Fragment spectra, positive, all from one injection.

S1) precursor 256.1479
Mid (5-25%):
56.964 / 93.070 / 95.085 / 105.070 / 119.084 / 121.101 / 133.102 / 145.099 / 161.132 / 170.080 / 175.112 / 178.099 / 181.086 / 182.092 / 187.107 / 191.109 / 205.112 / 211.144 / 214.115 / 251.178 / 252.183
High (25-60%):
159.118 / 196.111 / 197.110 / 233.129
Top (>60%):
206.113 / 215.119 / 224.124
Precursor loses C6H6 to 178.099. By mass alone: 161.132 C12H17+, 133.102 C10H13+, 121.101 C9H13+, 105.070 C8H9+, 95.085 C7H11+, 93.070 C7H9+. Retention time: 332 s.

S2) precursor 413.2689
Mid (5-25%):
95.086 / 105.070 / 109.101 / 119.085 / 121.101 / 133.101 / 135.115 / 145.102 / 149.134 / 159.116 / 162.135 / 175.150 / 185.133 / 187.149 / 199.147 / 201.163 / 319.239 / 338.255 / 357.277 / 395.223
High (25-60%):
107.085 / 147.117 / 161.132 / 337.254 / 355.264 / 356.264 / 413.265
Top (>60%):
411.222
The ion is C24H38NaO4+. Likely class: Steroids and steroid derivatives. Retention time: 337 s.
Fragment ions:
413.265 = precursor
355.264 = C24H35O2+ loss of H3NaO2
337.254 = C24H33O+ loss of H5NaO3
201.163 = C15H21+
199.147 = C15H19+
187.149 = C14H19+
161.132 = C12H17+
159.116 = C12H15+
147.117 = C11H15+
133.101 = C10H13+
121.101 = C9H13+
119.085 = C9H11+
109.101 = C8H13+
107.085 = C8H11+
105.070 = C8H9+
95.086 = C7H11+

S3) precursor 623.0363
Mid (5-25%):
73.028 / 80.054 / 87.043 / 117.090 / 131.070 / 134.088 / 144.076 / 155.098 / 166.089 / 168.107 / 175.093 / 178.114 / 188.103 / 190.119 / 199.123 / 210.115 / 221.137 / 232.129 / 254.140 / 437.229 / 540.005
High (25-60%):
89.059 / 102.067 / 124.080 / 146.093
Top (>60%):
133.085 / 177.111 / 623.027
By mass alone: 144.076 C5H10N3O2+, 73.028 C3H5O2+. Retention time: 309 s.

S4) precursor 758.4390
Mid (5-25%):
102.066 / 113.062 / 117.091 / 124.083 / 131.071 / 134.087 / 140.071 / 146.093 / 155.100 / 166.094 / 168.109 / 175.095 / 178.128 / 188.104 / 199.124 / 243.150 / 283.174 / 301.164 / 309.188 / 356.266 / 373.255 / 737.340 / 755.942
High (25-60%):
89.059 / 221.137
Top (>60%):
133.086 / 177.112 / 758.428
By mass alone: 140.071 C7H10NO2+, 133.086 C6H13O3+, 117.091 C6H13O2+, 102.066 C3H8N3O+, 89.059 C4H9O2+. Retention time: 261 s.

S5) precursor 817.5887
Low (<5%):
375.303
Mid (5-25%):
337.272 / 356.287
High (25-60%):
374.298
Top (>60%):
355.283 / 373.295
The ion is C48H81O10+. A better scan would help confirm this. Retention time: 291 s.
Candidates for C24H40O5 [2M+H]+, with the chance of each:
cholic acid, CC(CCC(=O)O)C1CCC2C3C(O)CC4CC(O)CCC4(C)C3CC(O)C12C 0.30
other 0.70
Fragment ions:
373.295 = C21H41O5+
355.283 = C21H39O4+

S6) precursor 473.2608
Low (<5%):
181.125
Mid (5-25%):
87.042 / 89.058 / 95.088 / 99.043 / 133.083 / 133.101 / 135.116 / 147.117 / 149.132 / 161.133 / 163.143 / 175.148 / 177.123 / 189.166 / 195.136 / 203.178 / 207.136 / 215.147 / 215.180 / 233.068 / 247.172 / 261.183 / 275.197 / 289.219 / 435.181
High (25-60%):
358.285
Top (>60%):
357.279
Ion formula probably C24H41O7S+. A better scan would help confirm this. Retention time: 310 s.

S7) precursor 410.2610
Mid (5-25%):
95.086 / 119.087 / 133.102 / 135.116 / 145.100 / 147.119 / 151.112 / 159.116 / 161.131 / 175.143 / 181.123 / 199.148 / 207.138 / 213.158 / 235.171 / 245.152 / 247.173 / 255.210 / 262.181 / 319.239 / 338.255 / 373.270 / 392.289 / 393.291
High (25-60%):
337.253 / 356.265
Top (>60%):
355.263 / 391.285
By mass alone: 151.112 C10H15O+, 145.100 C11H13+, 135.116 C10H15+. Retention time: 330 s.

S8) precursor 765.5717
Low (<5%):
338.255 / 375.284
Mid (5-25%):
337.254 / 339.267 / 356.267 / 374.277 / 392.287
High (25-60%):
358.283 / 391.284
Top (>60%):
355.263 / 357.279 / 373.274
Ion formula probably C48H77O7+. Retention time: 337 s.
Fragment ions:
391.284 = C24H39O4+
373.274 = C24H37O3+
357.279 = C24H37O2+
355.263 = C24H35O2+
339.267 = C24H35O+
337.254 = C24H33O+

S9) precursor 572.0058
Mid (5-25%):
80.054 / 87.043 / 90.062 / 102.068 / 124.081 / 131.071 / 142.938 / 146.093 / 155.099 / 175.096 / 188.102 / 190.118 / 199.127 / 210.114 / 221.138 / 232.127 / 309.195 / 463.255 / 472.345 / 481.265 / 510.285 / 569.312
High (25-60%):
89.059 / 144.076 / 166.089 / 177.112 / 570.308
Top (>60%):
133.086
By mass alone: 144.076 C5H10N3O2+, 133.086 C6H13O3+, 89.059 C4H9O2+. Retention time: 268 s.

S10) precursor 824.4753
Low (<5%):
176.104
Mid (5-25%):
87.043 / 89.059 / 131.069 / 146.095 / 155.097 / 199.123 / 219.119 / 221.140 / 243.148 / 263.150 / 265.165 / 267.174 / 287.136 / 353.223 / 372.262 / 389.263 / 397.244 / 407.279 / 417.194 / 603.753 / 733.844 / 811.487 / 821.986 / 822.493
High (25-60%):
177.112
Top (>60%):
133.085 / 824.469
By mass alone: 89.059 C4H9O2+, 87.043 C4H7O2+. Retention time: 265 s.

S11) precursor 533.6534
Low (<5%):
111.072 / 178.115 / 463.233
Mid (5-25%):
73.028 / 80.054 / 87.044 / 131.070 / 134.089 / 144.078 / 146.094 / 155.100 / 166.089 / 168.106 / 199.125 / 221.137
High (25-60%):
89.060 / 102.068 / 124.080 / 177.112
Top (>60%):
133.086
By mass alone: 133.086 C6H13O3+, 131.070 C6H11O3+, 89.060 C4H9O2+, 87.044 C4H7O2+, 73.028 C3H5O2+. Retention time: 264 s.

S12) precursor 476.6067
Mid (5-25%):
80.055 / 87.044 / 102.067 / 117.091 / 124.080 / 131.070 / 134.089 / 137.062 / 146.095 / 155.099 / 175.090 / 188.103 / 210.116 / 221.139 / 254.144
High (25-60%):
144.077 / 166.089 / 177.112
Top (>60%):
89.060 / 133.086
By mass alone: 133.086 C6H13O3+, 117.091 C6H13O2+, 89.060 C4H9O2+, 87.044 C4H7O2+. Retention time: 256 s.

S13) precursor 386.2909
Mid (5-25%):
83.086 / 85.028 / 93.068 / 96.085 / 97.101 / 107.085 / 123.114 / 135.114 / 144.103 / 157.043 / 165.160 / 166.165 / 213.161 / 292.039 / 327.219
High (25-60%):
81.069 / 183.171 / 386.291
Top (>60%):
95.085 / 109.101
The ion is C21H40NO5+. A better scan would help confirm this. Retention time: 320 s.
Fragment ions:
386.291 = precursor
109.101 = C8H13+
107.085 = C8H11+
97.101 = C7H13+
95.085 = C7H11+
85.028 = C4H5O2+
83.086 = C6H11+
81.069 = C6H9+

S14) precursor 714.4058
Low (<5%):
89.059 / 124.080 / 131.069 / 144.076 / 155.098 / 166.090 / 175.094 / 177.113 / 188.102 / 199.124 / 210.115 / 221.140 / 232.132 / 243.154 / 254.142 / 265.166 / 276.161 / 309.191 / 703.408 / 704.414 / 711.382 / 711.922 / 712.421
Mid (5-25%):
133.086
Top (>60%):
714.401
By mass alone: 144.076 C5H10N3O2+, 133.086 C6H13O3+, 89.059 C4H9O2+. Retention time: 256 s.

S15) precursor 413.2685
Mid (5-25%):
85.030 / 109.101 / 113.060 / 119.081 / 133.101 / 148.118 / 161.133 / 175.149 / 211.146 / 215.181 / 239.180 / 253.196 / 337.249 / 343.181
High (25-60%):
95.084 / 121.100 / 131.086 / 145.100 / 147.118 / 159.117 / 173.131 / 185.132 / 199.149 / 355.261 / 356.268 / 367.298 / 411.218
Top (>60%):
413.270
By mass alone: 161.133 C12H17+, 159.117 C12H15+, 133.101 C10H13+, 121.100 C9H13+, 119.081 C4H11N2O2+, 113.060 C6H9O2+, 109.101 C8H13+. Retention time: 330 s.

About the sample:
Species: Homo sapiens
Instrument: maXis
Preparation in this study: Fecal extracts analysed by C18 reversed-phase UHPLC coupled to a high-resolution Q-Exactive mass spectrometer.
Material: feces
Clinical group: Crohn's disease
Project: IBD Severity Part 2 Human Samples
Keywords: Human, IBD, Fecal, Serum
